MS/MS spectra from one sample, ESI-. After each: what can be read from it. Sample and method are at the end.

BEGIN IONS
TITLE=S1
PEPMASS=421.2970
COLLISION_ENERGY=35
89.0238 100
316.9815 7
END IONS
Candidate ion formulas, none certain: C25H41O5- (58% of fragment height). Top candidate: [M-H]- of C25H42O5. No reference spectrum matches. Retention time: 1.6 min.

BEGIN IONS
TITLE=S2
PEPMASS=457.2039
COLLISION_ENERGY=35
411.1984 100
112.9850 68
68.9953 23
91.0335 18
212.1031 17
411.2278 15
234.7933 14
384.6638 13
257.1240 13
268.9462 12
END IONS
Best ion formula, uncertain: C20H38ClO7S-. This ion alone may not settle the call. Much of the strong signal is not assigned to this ion. Retention time: 1.6 min.

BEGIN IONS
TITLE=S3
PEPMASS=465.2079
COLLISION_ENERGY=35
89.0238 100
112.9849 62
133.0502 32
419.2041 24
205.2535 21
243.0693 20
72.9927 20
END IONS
No confident formula. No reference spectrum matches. Retention time: 1.6 min.

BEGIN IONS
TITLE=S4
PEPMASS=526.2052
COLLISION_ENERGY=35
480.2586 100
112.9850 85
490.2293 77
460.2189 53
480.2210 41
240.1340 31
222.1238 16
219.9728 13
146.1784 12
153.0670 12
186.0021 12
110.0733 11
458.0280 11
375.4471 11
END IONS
Best ion formula, uncertain: C23H33ClN5O7-. A better scan would help confirm this. Much of the strong signal is not assigned to this ion. The spectrum may be mixed. Retention time: 1.6 min.

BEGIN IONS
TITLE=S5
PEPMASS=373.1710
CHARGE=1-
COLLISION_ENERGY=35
327.1656 100 C14H23N4O5- (loss of CH2O2)
297.1551 96 C13H21N4O4- (loss of C2H4O3)
327.2020 30
309.1554 25 C14H21N4O4- (loss of CH2O2 + H2O)
151.0867 19 C8H11N2O-
127.0504 16 C5H7N2O2-
279.1445 12
223.1072 8 C11H15N2O3-
186.1235 8 C8H16N3O2-
196.1081 7 C9H14N3O2-
291.1448 6
309.1909 5
240.1347 5 C11H18N3O3-
140.0710 5 C7H10NO2-
END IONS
Best ion formula, uncertain: C15H25N4O7-. (p = 0.65). Retention time: 1.7 min.

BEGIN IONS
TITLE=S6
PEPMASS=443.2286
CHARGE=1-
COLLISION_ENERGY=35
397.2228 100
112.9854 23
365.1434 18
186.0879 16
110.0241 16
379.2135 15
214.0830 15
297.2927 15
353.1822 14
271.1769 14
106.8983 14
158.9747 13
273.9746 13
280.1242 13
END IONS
Mass differences fit CH2O2 to 397.2228. No confident formula. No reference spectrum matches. The spectrum may be mixed. Retention time: 1.7 min.

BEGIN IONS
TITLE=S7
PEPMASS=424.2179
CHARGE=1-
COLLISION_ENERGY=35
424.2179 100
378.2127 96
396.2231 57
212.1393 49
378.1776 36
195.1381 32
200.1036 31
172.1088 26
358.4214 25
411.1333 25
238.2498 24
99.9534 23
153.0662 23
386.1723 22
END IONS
Mass differences fit CO to 396.2231, CH2O2 to 378.2127. Candidate ion formulas, none certain: C18H34NO10- (50% of fragment height). Under C18H34NO10-: fragment formulas: 396.2231 C17H34NO9-, 378.2127 C17H32NO8-, 378.1776 C16H28NO9-, 195.1381 C12H19O2-. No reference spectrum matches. Retention time: 1.7 min.

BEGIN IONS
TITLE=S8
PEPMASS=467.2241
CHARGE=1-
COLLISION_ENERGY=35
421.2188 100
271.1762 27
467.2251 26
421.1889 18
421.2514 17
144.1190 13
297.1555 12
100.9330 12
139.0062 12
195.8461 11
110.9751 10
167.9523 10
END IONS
The ion is C22H34F3O7-. This ion alone may not settle the call. Retention time: 1.7 min.

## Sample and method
Source: Homo sapiens
Mass spectrometer: Obitrap ID-X Tribrid
Study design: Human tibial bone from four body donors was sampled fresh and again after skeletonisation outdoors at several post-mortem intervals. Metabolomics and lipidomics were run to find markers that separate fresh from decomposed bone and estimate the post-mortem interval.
Method: HILIC, negative ESI, metabolomics
Material: tibial bone
Time: 2-10 days (fresh, pre-placement)
Clinical group: deceased body donor
Decomposition stage: Fresh
Project: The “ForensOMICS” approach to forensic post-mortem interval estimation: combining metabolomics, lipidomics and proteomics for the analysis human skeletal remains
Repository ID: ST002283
